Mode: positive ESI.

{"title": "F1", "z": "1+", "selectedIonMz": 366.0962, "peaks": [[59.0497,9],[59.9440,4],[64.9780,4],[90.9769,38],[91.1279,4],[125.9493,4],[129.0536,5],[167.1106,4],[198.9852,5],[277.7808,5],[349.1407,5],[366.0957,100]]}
Best ion formula, uncertain: C18H17NNaO6+. Another ion of the same compound would help confirm this. Eluted at 3.2 min.

{"title": "F2", "z": "1+", "selectedIonMz": 264.1751, "peaks": [[70.0655,10,"C4H8N+"],[91.0543,68,"C7H7+ benzyl/tropylium"],[105.0704,62,"C8H9+"],[117.0699,57,"C9H9+"],[123.0028,8],[128.9537,34],[135.0028,12],[155.0855,12,"C12H11+"],[191.0856,33,"C15H11+ (loss of C4H11N)"],[207.1367,32],[218.1084,10,"C17H14+•"],[233.1322,85,"C18H17+ (loss of CH5N)"],[234.1373,11],[264.1753,100,"C19H22N+ (precursor)"]]}
[M+H]+ of C19H21N, probably Nortriptyline, CNCCC=C1c2ccccc2CCc2ccccc21. Likely class: Dibenzocycloheptenes. (p = 0.72). Eluted at 3.7 min.
Structure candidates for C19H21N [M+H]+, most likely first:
- Nortriptyline, CNCCC=C1c2ccccc2CCc2ccccc21 (0.72)
- something else (0.28)

{"title": "F3", "z": "1+", "selectedIonMz": 354.0959, "peaks": [[73.0288,6,"C3H5O2+"],[77.0245,4,"C2H5O3+"],[89.0599,8,"C4H9O2+"],[90.9768,5],[286.1505,4],[336.0842,45,"C17H15NNaO5+ (loss of H2O)"],[337.0864,7],[354.0956,100,"C17H17NNaO6+ (precursor)"]]}
Ion C17H17NNaO6+, likely [M+Na]+ of C17H17NO6; structure open. (p = 0.78). Eluted at 2.8 min.

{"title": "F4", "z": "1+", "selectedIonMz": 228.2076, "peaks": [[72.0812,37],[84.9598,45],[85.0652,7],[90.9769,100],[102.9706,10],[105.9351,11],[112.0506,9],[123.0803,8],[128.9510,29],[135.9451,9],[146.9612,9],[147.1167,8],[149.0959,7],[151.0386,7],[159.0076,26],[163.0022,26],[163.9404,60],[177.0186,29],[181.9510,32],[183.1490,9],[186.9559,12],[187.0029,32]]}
Best ion formula, uncertain: C12H26N3O+. The call may need more than this one scan. Much of the strong signal is not assigned to this ion. Eluted at 2.9 min.

{"title": "F5", "z": "1+", "selectedIonMz": 210.1492, "peaks": [[58.0658,16,"C3H8N+"],[79.0545,7,"C6H7+"],[80.9482,7],[84.9599,10],[86.0966,6,"C5H12N+"],[90.9767,10],[91.0544,24,"C7H7+"],[105.0337,27,"C7H5O+"],[105.0700,22,"C8H9+"],[107.0856,54,"C8H11+"],[109.0650,14,"C7H9O+"],[119.0493,8],[145.9670,4],[149.0600,45],[150.0661,15],[151.0765,11,"C9H11O2+ (loss of C3H9N)"],[152.0069,9],[163.9768,6],[168.0772,20],[185.9695,4],[186.9660,8],[210.1491,100,"C12H20NO2+ (precursor)"]]}
Ion formula C12H20NO2+; adduct and structure open. This scan alone may not settle the call. (p = 0.97). Eluted at 0.3 min.

{"title": "F6", "z": "1+", "selectedIonMz": 238.1787, "peaks": [[59.0498,13,"C3H7O+"],[73.0288,4],[87.0442,4,"C4H7O2+"],[89.0599,100],[90.9768,5],[95.0494,3],[105.0337,19],[107.0856,3],[107.9671,4],[109.1016,4],[121.1015,6,"C9H13+"],[123.0807,21,"C8H11O+"],[131.9761,3],[133.0860,27],[137.0964,8,"C9H13O+"],[149.0601,6],[163.0757,19],[177.1129,4],[179.1066,25],[192.9429,3],[213.9228,4],[238.1778,48,"C12H25NNaO2+ (precursor)"]]}
Best ion formula, uncertain: C12H25NNaO2+. Another ion of the same compound would help confirm this. (p = 0.81). Eluted at 3.5 min.

{"title": "F7", "z": "1+", "selectedIonMz": 460.3131, "peaks": [[89.0599,100,"C4H9O2+"],[133.0862,64,"C6H13O3+"],[173.8806,7],[177.1126,17,"C8H17O4+"],[188.0883,9],[214.7860,9],[324.8925,10],[415.2542,26,"C18H39O10+ (loss of C2H7N)"],[416.2574,10]]}
[M+NH4]+ of C20H42O10; best candidate, uncertain: PEG-10EO, CCOCCOCCOCCOCCOCCOCCOCCOCCOCCO. Likely class: Organooxygen compounds. (p = 0.53). Eluted at 2.2 min.
Structure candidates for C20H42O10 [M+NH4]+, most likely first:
- PEG-10EO, CCOCCOCCOCCOCCOCCOCCOCCOCCOCCO (0.53)
- something else (0.47)

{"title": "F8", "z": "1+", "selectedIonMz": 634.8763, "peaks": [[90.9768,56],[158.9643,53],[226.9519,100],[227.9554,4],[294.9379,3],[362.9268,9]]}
Likely inorganic or metal-containing ion. (p = 0.80). Eluted at 0.3 min.

{"title": "F9", "z": "1+", "selectedIonMz": 251.1852, "peaks": [[57.0340,6,"C3H5O+"],[59.0497,100,"C3H7O+"],[80.9477,2],[104.1070,14],[117.0912,18,"C6H13O2+"],[191.0700,3],[232.9286,2]]}
[M+H]+ of C12H26O5; best candidate, uncertain: Tetrapropylene glycol, CC(O)COC(C)COC(C)COC(C)CO. (p = 0.52). Eluted at 2.4 min.
Structure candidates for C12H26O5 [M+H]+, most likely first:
- Tetrapropylene glycol, CC(O)COC(C)COC(C)COC(C)CO (0.52)
- CC(O)COCC(C)OC(C)COCC(C)O (0.07)
- 1-[2-[2-(2-hydroxypropoxy)propoxy]propoxy]propan-2-ol, CC(O)COCC(C)OCC(C)OCC(C)O (0.06)
- 3-[3-[3-(3-hydroxypropoxy)propoxy]propoxy]propan-1-ol, OCCCOCCCOCCCOCCCO (0.04)
- something else (0.31)

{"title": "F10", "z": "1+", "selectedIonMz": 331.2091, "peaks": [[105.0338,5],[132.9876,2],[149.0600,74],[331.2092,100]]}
Ion formula C15H32NaO6+; adduct and structure open. Another ion of the same compound would help confirm this. Eluted at 2.9 min.

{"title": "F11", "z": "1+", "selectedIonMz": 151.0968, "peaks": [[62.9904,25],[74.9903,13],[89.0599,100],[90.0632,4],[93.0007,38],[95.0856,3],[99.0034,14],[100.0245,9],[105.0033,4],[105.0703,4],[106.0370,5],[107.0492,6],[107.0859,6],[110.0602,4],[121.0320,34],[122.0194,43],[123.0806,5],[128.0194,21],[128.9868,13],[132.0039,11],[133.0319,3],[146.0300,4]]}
Ion C6H15O4+, likely [M+H]+ of C6H14O4; structure open. Much of the strong signal is not assigned to this ion. Eluted at 0.4 min.

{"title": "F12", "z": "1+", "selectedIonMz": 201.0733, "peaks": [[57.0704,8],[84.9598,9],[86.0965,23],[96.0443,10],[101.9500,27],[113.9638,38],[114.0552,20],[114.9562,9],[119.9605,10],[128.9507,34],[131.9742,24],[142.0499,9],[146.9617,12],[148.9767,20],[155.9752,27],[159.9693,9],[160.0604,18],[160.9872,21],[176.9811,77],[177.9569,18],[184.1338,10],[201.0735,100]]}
By mass alone: 142.0499 C6H8NO3+, 57.0704 C4H9+. Eluted at 0.3 min.

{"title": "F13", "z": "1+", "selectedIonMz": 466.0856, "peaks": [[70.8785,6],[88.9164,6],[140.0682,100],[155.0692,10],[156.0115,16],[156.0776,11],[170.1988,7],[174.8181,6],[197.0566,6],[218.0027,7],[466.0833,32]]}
Ion formula C18H20N5O6S2+; adduct and structure open. This scan alone may not settle the call. Eluted at 3.7 min.

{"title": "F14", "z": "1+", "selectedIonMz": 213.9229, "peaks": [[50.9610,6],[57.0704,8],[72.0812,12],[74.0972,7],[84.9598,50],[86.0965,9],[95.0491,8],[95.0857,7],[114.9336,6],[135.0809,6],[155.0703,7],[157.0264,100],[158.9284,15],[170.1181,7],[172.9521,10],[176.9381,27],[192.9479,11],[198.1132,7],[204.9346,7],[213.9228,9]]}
Likely inorganic or metal-containing ion. (p = 0.80). Eluted at 1.3 min.

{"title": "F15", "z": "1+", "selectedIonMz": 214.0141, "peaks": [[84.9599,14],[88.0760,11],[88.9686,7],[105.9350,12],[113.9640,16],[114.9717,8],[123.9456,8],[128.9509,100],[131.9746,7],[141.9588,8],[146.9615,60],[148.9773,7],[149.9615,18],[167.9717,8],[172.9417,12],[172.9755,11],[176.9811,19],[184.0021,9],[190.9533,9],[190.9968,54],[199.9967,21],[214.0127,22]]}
Likely inorganic or metal-containing ion. (p = 0.80). Eluted at 0.3 min.

{"title": "F16", "z": "1+", "selectedIonMz": 216.1966, "peaks": [[55.0549,43,"C4H7+"],[57.0704,18,"C4H9+"],[69.0703,32,"C5H9+"],[72.0812,55],[80.9481,70],[81.0701,35,"C6H9+"],[83.0858,58,"C6H11+"],[93.0700,14,"C7H9+"],[95.0856,40,"C7H11+"],[97.0650,17,"C6H9O+"],[97.1012,55,"C7H13+"],[101.0600,15,"C5H9O2+"],[107.0853,17,"C8H11+"],[111.0442,45],[121.1013,20,"C9H13+ (loss of C3H13NO2)"],[155.0704,66],[157.0268,33],[163.1482,100,"C12H19+ (loss of 2 H2O + NH3)"],[164.1519,16],[173.0807,68],[181.1589,55,"C12H21O+ (loss of H2O + NH3)"],[198.1864,16,"C12H24NO+ (loss of H2O)"]]}
Best ion formula, uncertain: C12H26NO2+. (p = 0.85). Eluted at 3.5 min.

{"title": "F17", "z": "1+", "selectedIonMz": 238.2017, "peaks": [[57.0703,3],[59.0497,26,"C3H7O+"],[68.8817,3],[73.0287,4,"C3H5O2+"],[87.0440,7,"C4H7O2+"],[89.0599,100,"C4H9O2+"],[90.9767,8],[95.0853,3],[99.9887,3],[105.0335,22],[117.0919,3],[133.0859,46],[163.0756,22],[177.1116,3],[180.0112,3],[213.9229,4],[221.1156,4]]}
Best ion formula, uncertain: C11H28NO4+. The call may need more than this one scan. (p = 0.57). Eluted at 1.9 min.

{"title": "F18", "z": "1+", "selectedIonMz": 316.1190, "peaks": [[105.0338,13,"C7H5O+"],[149.0600,100,"C9H9O2+"],[150.0632,17],[284.0914,38,"C16H14NO4+ (loss of CH4O)"],[285.0952,7],[302.1020,32,"C16H16NO5+ (loss of CH2)"],[303.1067,6]]}
Ion C17H18NO5+, likely [M+H]+ of C17H17NO5; structure open. (p = 0.84). Eluted at 3.4 min.

{"title": "F19", "z": "1+", "selectedIonMz": 415.2534, "peaks": [[65.0262,4],[87.0441,5,"C4H7O2+"],[89.0598,100,"C4H9O2+"],[90.9772,4],[97.9018,5],[103.0392,24,"C4H7O3+"],[133.0861,48,"C6H13O3+"],[177.1127,9,"C8H17O4+"],[184.8194,4],[199.7951,5],[230.8546,4],[330.7762,5]]}
Likely Nonaethylene glycol, OCCOCCOCCOCCOCCOCCOCCOCCOCCO or a close isomer (C18H38O10, [M+H]+). Likely class: Organooxygen compounds. (p = 0.80). Eluted at 2.2 min.
Structure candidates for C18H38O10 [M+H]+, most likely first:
- Nonaethylene glycol, OCCOCCOCCOCCOCCOCCOCCOCCOCCO (0.40)
- something else (0.60)

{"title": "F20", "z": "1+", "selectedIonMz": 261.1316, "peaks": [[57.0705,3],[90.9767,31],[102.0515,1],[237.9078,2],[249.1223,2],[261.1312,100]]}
Ion formula C10H22NaO6+; adduct and structure open. Another ion of the same compound would help confirm this. Eluted at 0.2 min.

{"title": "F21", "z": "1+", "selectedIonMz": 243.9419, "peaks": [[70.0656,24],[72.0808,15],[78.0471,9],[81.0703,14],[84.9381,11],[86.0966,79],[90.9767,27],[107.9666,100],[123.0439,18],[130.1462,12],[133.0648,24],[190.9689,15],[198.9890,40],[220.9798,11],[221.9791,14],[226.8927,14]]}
Not annotated. Eluted at 0.3 min.

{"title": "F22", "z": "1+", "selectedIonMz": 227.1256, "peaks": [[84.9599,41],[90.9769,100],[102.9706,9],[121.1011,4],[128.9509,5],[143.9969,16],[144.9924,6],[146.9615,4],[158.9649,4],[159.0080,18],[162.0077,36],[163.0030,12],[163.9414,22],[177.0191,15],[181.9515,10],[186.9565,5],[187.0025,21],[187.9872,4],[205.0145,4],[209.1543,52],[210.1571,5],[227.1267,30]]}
Best ion formula, uncertain: C10H20NaO4+. The call may need more than this one scan. Much of the strong signal is not assigned to this ion. Eluted at 3.6 min.

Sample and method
Instrument: Q Exactive
Run type: blank
Method: C18 UHPLC, Q Exactive, positive mode
Project: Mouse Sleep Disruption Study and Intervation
Keywords: Sleep Disruption
MassIVE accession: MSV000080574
